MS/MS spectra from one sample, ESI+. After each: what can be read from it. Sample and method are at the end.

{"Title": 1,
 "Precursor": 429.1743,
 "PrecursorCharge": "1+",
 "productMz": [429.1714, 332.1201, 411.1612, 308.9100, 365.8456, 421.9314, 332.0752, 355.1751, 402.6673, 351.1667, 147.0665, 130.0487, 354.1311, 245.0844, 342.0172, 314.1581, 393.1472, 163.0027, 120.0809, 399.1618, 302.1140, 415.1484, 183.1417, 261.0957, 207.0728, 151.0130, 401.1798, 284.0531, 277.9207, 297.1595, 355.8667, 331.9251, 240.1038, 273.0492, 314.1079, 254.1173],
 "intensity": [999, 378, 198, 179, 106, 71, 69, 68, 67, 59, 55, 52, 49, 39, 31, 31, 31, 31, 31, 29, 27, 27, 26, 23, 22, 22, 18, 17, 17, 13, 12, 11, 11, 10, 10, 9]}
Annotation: Neutral losses: H2O to 411.1612, C2H2O3 to 355.1751. Low-mass fragments fit 120.0809 C8H10N+. It comes off at 290 s.

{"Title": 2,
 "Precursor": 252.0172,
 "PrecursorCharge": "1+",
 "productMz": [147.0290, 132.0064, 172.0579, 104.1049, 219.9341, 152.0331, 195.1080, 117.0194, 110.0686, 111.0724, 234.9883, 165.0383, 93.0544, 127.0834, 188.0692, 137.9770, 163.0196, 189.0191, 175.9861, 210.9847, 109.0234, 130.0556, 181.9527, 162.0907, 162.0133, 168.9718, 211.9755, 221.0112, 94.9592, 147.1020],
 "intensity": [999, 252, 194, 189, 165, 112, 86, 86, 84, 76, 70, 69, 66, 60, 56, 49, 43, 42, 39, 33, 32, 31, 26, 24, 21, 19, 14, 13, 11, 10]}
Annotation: Low-mass fragments fit 93.0544 C3H9O3+. Formula candidates: C7H10NO7S+ 0.27; C8H11FNO3S2+ 0.15. It comes off at 289 s.

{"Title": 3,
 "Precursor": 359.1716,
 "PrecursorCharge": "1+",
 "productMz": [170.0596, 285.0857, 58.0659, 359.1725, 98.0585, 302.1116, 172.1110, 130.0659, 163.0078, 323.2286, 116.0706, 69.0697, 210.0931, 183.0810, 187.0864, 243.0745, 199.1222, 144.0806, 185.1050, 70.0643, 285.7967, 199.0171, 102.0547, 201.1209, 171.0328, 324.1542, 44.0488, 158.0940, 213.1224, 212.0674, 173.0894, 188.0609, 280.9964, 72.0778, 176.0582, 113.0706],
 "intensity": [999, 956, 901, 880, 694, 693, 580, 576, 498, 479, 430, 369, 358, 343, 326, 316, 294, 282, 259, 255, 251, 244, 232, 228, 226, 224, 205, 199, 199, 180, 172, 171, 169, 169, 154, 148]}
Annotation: Low-mass fragments fit 144.0806 C10H10N+, 130.0659 C9H8N+, 116.0706 C5H10NO2+, 113.0706 C5H9N2O+, 102.0547 C4H8NO2+, 70.0643 C4H8N+, 69.0697 C5H9+, 58.0659 C3H8N+, 44.0488 C2H6N+. Possible markers: 130.0659 (indole methylene), 70.0643 (proline immonium). Formula candidates: C18H23N4O4+ 0.20. It comes off at 289 s.

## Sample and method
Source: Homo sapiens
Mass spectrometer: 6545 Q-TOF LC/MS
Study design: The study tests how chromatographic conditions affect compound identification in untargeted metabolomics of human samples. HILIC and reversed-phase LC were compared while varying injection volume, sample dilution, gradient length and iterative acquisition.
Method: reversed-phase LC
Dose: 5 uL injection
Project: Metabolomics Workbench ST001753 - GNPS Modifying Chromatography Conditions for Improved Unknown Feature Identification in Untargeted Metabolomics
Tags: GNPS
